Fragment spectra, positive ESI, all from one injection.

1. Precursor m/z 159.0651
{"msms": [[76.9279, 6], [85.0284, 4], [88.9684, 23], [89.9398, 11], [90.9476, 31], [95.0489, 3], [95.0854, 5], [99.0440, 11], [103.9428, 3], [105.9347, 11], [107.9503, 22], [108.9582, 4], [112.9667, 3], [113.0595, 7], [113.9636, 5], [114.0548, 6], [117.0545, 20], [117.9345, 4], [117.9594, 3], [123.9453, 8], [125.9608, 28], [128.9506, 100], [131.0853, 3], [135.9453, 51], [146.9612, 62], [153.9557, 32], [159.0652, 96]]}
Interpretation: Reads as inorganic or metal-containing ion. (p = 0.80). Retention time: 14.4 min.

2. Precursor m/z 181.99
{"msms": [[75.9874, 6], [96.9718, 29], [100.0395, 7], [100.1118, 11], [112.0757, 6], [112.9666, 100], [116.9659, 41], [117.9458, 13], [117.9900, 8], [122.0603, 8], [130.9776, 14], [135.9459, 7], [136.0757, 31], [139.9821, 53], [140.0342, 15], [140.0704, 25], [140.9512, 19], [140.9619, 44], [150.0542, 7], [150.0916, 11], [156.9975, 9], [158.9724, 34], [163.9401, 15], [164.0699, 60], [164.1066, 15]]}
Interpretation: Reads as inorganic or metal-containing ion. A better scan would help confirm this. (p = 0.78). Retention time: 14.4 min.

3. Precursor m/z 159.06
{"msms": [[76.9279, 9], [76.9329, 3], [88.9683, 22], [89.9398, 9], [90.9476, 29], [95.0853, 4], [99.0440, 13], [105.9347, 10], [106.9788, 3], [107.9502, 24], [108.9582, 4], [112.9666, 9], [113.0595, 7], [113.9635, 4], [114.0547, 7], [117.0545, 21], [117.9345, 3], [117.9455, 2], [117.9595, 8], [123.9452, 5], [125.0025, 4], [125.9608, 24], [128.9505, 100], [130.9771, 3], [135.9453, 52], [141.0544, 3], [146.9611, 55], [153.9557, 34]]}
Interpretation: No confident match or formula. Retention time: 14.6 min.

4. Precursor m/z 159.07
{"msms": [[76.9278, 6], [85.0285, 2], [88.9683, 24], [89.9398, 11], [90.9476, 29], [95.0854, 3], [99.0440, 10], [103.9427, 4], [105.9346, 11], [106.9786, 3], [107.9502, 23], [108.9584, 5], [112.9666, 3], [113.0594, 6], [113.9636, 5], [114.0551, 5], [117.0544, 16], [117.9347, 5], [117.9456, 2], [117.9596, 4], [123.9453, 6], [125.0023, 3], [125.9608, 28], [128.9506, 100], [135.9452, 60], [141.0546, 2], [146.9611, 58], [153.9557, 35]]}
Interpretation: Unassigned. Retention time: 14.5 min.

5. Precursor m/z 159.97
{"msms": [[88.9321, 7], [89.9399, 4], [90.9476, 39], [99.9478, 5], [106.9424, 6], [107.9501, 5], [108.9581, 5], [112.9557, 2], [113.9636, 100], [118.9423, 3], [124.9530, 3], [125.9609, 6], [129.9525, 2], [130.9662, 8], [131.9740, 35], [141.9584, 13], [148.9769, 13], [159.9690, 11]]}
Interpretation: Reads as inorganic or metal-containing ion. (p = 0.80). Retention time: 14.3 min.

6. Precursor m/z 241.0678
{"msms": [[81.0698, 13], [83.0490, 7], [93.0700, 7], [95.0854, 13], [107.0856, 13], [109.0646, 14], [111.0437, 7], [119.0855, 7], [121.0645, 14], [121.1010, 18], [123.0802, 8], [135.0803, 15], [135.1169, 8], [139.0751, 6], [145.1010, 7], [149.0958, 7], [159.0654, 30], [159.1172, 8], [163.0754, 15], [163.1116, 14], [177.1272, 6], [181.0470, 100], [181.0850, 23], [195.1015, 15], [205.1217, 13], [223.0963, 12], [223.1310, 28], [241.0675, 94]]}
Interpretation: Low-mass fragments fit 111.0437 C6H7O2+, 109.0646 C7H9O+, 83.0490 C5H7O+, 81.0698 C6H9+. Retention time: 14.3 min.

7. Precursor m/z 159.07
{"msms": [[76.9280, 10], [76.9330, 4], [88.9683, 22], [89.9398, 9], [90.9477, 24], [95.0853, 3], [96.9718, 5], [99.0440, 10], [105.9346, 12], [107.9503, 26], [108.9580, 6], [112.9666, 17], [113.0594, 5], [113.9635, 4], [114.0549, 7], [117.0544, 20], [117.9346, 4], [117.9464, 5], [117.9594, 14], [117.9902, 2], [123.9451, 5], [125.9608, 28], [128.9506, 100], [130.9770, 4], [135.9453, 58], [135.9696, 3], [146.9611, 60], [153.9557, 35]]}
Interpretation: Reads as inorganic or metal-containing ion. (p = 0.80). Retention time: 15.0 min.

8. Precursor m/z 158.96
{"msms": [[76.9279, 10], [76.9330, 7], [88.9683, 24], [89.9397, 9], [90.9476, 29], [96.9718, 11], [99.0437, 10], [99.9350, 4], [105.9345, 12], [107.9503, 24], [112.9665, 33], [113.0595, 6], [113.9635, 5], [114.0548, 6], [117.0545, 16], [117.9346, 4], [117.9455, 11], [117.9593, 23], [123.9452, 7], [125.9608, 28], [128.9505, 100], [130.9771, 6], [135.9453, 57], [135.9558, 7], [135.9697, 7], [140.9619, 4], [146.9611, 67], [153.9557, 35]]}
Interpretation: Reads as inorganic or metal-containing ion. (p = 0.80). Retention time: 14.9 min.

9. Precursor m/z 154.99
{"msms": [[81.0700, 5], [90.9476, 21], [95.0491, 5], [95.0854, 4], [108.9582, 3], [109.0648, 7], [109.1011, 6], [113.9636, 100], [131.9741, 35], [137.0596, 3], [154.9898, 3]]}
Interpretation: Likely iron adduct ion: FeC4H7N2O+. (p = 0.92). Retention time: 14.5 min.

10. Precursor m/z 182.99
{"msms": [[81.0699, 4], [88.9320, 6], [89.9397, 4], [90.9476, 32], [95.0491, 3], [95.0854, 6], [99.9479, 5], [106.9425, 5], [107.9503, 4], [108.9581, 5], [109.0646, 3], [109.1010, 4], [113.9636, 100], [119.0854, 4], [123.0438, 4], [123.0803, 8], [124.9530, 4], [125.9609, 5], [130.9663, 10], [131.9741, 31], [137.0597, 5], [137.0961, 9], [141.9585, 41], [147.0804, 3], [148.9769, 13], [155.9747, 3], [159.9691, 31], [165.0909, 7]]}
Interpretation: Reads as inorganic or metal-containing ion. (p = 0.80). Retention time: 14.4 min.

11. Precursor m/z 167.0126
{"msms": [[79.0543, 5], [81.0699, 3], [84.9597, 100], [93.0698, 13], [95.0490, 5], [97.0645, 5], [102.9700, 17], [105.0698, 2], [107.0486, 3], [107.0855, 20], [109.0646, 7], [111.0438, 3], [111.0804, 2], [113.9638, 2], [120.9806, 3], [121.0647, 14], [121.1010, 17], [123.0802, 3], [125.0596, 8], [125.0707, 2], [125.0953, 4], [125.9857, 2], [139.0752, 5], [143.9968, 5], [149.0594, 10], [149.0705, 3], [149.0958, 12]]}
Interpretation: Reads as inorganic or metal-containing ion. A better scan would help confirm this. (p = 0.78). Retention time: 15.0 min.

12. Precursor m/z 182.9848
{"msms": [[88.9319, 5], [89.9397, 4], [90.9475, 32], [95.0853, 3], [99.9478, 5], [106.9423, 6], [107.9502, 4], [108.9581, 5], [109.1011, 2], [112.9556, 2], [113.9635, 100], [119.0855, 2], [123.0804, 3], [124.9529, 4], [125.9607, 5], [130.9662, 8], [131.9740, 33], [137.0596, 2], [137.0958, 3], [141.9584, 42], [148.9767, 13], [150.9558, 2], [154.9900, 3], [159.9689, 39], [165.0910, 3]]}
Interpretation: Reads as inorganic or metal-containing ion. (p = 0.80). Retention time: 14.9 min.

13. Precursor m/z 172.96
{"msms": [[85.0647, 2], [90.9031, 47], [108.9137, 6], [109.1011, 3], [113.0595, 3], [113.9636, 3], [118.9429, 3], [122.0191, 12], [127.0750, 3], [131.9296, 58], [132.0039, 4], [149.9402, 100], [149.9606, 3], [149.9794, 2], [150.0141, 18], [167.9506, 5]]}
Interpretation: Reads as inorganic or metal-containing ion. (p = 0.80). Retention time: 14.8 min.

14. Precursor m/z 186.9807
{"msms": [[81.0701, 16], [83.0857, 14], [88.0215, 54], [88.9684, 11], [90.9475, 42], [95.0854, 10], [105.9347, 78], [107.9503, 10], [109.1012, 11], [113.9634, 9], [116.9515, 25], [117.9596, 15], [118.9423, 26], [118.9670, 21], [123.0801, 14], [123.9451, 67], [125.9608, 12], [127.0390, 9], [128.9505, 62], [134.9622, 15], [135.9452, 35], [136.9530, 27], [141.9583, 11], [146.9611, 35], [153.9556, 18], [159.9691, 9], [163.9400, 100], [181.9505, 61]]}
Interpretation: Reads as inorganic or metal-containing ion. (p = 0.80). Retention time: 14.2 min.
